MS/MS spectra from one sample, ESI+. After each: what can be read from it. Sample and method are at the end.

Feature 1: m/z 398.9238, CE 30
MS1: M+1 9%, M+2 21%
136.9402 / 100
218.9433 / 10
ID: Likely inorganic or metal-containing ion. RT = 0.3 min

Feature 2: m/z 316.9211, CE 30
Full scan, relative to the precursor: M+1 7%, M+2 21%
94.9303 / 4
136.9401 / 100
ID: Likely inorganic or metal-containing ion. RT = 0.3 min

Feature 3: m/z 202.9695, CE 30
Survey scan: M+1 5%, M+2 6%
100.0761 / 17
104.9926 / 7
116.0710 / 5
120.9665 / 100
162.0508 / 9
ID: Likely salt cluster ion: C4H6O4Na2K+. RT = 0.3 min

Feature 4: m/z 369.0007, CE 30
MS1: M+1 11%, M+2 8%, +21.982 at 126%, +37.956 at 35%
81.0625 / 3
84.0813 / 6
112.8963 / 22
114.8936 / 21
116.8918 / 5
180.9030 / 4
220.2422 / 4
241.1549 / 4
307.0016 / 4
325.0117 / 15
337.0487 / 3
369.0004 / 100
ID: Likely inorganic or metal-containing ion. RT = 0.2 min

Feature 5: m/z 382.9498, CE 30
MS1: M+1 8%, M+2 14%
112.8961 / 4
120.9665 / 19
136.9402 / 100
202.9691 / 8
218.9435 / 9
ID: Likely inorganic or metal-containing ion. RT = 0.3 min

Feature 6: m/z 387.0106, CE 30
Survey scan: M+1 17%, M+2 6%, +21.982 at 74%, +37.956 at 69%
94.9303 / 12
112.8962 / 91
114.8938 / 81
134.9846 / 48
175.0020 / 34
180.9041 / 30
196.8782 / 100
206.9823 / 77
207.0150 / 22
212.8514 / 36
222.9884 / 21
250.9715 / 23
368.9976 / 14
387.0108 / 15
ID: Likely inorganic or metal-containing ion. RT = 0.3 min

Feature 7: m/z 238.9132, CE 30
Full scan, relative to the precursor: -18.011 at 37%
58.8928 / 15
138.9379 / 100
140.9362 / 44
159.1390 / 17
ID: Likely inorganic or metal-containing ion. RT = 0.3 min

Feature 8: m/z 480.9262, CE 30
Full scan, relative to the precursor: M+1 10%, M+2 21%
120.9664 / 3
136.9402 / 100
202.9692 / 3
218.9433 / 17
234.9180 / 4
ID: Likely inorganic or metal-containing ion. RT = 0.3 min

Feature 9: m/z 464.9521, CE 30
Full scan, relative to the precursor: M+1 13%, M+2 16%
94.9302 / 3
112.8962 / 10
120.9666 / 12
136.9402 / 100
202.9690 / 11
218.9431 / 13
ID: Likely inorganic or metal-containing ion. RT = 0.3 min

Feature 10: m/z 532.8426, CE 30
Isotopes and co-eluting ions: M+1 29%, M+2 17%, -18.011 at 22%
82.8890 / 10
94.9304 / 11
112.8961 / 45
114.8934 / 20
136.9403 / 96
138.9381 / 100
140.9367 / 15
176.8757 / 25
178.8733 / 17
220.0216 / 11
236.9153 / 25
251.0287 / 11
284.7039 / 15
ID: Likely inorganic or metal-containing ion. RT = 0.3 min

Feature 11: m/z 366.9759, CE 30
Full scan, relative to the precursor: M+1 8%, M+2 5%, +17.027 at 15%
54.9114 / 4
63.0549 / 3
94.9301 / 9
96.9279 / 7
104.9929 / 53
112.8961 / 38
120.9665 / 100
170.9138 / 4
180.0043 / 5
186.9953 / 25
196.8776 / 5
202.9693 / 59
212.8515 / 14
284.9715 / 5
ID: Likely salt cluster ion: C6H12O10PNa4+. RT = 0.3 min

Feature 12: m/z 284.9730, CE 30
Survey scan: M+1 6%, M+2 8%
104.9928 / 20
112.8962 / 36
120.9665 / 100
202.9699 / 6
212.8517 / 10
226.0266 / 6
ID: Likely inorganic or metal-containing ion. RT = 0.3 min

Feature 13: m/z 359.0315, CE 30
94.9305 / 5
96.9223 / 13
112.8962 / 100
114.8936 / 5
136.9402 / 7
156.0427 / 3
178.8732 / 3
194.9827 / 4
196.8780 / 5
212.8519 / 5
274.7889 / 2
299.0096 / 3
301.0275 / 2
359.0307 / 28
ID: Likely inorganic or metal-containing ion. The spectrum may be mixed. RT = 0.3 min

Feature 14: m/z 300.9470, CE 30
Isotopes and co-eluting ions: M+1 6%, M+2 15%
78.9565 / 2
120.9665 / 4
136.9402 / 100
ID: Likely salt cluster ion: C6H9O6Na2K2+. RT = 0.3 min

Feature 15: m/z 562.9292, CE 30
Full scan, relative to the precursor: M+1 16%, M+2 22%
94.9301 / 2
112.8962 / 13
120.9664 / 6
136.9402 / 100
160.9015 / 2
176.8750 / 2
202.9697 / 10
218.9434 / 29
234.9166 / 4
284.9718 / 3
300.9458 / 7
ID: Likely inorganic or metal-containing ion. RT = 0.3 min

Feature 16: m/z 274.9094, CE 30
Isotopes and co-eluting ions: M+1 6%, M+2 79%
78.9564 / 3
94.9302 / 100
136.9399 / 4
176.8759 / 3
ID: Likely inorganic or metal-containing ion. RT = 0.3 min

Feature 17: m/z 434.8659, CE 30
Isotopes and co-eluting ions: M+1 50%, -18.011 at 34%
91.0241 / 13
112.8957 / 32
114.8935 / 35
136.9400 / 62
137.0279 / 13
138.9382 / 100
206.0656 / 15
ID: Likely inorganic or metal-containing ion. RT = 0.3 min

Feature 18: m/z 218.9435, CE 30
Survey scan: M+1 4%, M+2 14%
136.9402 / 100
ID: Likely salt cluster ion: C2H6O6PNaK+. RT = 0.3 min

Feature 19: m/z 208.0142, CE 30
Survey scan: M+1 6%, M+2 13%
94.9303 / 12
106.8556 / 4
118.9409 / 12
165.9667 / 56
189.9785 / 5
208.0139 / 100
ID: Likely inorganic or metal-containing ion. RT = 0.3 min

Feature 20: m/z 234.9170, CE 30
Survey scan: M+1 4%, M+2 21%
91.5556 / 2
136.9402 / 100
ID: Likely salt cluster ion: C2H6O6PK2+. A better scan would help confirm this. RT = 0.3 min

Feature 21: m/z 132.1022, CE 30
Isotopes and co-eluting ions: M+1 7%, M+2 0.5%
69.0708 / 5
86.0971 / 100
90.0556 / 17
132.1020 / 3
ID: [M+H]+ of C6H13NO2; a weak lead is Leucine, CC(C)CC(N)C(=O)O or something close to it. RT = 0.3 min.
Chance of each structure for C6H13NO2 [M+H]+: Leucine, CC(C)CC(N)C(=O)O: 0.55 | Isoleucine, CCC(C)C(N)C(=O)O: 0.06 | not listed: 0.39
Peak formulas, by exact mass: 132.1020: C6H14NO2+ (precursor) | 90.0556: C3H8NO2+ loss of C3H6 | 86.0971: C5H12N+ loss of CH2O2 | 69.0708: C5H9+ loss of CH5NO2

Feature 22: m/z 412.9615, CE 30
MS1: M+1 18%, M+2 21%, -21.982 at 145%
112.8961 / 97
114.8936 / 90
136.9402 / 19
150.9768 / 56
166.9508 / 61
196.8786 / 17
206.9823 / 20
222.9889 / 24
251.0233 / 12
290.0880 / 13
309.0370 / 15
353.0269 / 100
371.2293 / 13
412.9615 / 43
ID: Likely inorganic or metal-containing ion. RT = 0.3 min

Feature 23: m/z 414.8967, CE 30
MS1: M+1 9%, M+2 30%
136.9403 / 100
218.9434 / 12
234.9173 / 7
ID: Likely inorganic or metal-containing ion. A better scan would help confirm this. RT = 0.3 min

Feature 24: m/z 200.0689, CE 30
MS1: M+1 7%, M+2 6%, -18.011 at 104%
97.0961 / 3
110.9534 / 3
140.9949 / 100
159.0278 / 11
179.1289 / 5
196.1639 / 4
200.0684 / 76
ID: Ion C7H15KNO3+, likely [M+K]+ of C7H15NO3; structure open. This ion alone may not settle the call. RT = 0.3 min.
Peak formulas, by exact mass: 200.0684: C7H15KNO3+ (precursor) | 140.9949: C4H6KO3+ loss of C3H9N

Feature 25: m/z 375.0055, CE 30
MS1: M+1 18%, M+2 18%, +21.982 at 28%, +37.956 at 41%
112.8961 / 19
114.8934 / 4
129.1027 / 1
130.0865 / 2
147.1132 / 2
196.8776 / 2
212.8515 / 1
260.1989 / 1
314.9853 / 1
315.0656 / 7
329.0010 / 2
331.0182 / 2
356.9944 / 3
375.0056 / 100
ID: Formula: undetermined. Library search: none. RT = 0.2 min

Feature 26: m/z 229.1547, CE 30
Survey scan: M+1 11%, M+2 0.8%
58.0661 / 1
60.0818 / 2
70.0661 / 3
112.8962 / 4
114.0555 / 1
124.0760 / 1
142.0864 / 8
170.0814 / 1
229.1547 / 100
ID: Tentatively Tmap, CC(C(=O)N1CCCC1C(=O)[O-])[N+](C)(C)C (C11H21N2O3, [M]+). RT = 0.2 min.
Chance of each structure for C11H20N2O3 [M]+: Tmap, CC(C(=O)N1CCCC1C(=O)[O-])[N+](C)(C)C: 0.69 | not listed: 0.31
Peak formulas, by exact mass: 229.1547: C11H21N2O3+ (precursor) | 170.0814: C8H12NO3+ loss of C3H9N | 142.0864: C7H12NO2+ loss of C4H9NO | 124.0760: C7H10NO+ | 114.0555: C5H8NO2+ | 70.0661: C4H8N+ | 60.0818: C3H10N+ | 58.0661: C3H8N+

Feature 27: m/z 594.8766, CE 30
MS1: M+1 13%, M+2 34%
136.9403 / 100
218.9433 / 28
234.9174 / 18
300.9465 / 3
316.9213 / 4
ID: Likely inorganic or metal-containing ion. RT = 0.4 min

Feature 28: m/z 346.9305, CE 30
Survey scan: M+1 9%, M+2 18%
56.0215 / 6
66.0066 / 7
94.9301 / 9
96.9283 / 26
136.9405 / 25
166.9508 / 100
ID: Likely inorganic or metal-containing ion. RT = 0.3 min

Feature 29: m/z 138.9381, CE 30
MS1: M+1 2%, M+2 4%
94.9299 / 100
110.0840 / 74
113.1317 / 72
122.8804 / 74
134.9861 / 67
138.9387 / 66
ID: Likely inorganic or metal-containing ion. RT = 0.4 min

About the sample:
Organism or sample type: Homo sapiens
Instrument: Thermo Q Exactive Orbitrap
Material: whole blood
Extract: methanol
Method: reversed-phase C18, positive mode
Clinical group: maple syrup urine disease
Run details: chromatography: Reversed phase; Phenomenex Kinetex C18 (30 x 2.1mm,1.7um); sample source: Whole blood
Project: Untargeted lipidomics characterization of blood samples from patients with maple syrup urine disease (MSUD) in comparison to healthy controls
